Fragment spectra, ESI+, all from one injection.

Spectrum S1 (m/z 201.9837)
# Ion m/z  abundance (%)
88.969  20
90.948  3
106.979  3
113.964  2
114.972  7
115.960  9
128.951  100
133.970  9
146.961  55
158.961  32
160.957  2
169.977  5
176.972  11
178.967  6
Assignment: Reads as inorganic or metal-containing ion. Retention 5.2 min.

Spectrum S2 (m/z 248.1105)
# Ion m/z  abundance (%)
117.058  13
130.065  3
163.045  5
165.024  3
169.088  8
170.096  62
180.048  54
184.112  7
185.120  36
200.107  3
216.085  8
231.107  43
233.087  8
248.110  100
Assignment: C14H18NOS+; most likely C14H17NOS as [M+H]+. No structure assigned. Class: Indoles and derivatives. Retention 5.5 min.
Peaks:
117.058 C8H7N+•
130.065 C9H8N+
169.088 C12H11N+•
170.096 C12H12N+
180.048 C9H10NOS+
184.112 C13H14N+
185.120 C13H15N+•
200.107 C13H14NO+
216.085 C13H14NS+
231.107 C14H17NS+•
233.087 C13H15NOS+•
248.110 C14H18NOS+ precursor

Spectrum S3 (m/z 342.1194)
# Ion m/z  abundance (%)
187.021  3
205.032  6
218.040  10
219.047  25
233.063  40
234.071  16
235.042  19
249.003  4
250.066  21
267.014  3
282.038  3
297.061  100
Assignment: Precursor loses C2H7N to 297.061. Formula candidates: C16H24NO3S2+, score 0.36. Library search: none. Retention 5.8 min.

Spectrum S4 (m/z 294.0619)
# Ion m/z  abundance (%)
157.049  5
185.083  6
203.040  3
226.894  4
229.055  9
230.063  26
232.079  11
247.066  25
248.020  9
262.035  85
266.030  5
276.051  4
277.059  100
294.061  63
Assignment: C14H16NO2S2+; most likely C14H15NO2S2 as [M+H]+. No structure assigned. Retention 5.1 min.
Peaks:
230.063 C13H12NOS+
232.079 C13H14NOS+
247.066 C13H13NO2S+•
248.020 C12H10NOS2+
262.035 C13H12NOS2+
266.030 C12H12NO2S2+
276.051 C14H14NOS2+
277.059 C14H15NOS2+•
294.061 C14H16NO2S2+ precursor

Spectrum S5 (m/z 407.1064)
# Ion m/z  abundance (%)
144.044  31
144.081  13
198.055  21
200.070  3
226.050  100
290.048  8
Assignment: Formula candidates: C16H20N2NaO9+, score 0.68; C22H19N2O4S+, score 0.25. Top candidate: [M+Na]+ of C16H20N2O9. If C16H20N2NaO9+: fragment formulas: 290.048 C8H13NNaO9+, 226.050 C13H8NO3+, 198.055 C12H8NO2+, 144.081 C10H10N+, 144.044 C9H6NO+. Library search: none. Retention 4.7 min.

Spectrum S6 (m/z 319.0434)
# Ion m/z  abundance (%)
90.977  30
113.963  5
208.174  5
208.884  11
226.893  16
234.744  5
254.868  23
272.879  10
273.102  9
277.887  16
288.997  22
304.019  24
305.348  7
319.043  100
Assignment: Reads as inorganic or metal-containing ion. Retention 5.7 min.

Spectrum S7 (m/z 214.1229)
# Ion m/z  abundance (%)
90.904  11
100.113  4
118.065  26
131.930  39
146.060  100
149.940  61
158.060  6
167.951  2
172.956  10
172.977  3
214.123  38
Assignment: Best ion formula, uncertain: C14H16NO+. Retention 6.2 min.
Structure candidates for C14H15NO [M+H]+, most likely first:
1-(3-methylbut-2-enyl)indole-3-carbaldehyde, CC(C)=CCn1cc(C=O)c2ccccc21 (0.42)
none of these (0.58)
Peaks:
118.065 C8H8N+
146.060 C9H8NO+
158.060 C10H8NO+
214.123 C14H16NO+ precursor

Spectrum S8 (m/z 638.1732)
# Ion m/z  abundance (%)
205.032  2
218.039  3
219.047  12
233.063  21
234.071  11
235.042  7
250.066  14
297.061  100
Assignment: Formula candidates: C29H36NO11S2+, score 0.27. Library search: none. Retention 5.8 min.

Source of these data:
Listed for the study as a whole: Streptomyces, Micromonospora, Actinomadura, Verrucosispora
Instrument: Q Exactive
Run details: medium: medium A1; method: Q Exactive, C18, positive mode; strain: PTE-074; material: bacterial culture crude extract; extract: ethyl acetate; time: 7 days
Data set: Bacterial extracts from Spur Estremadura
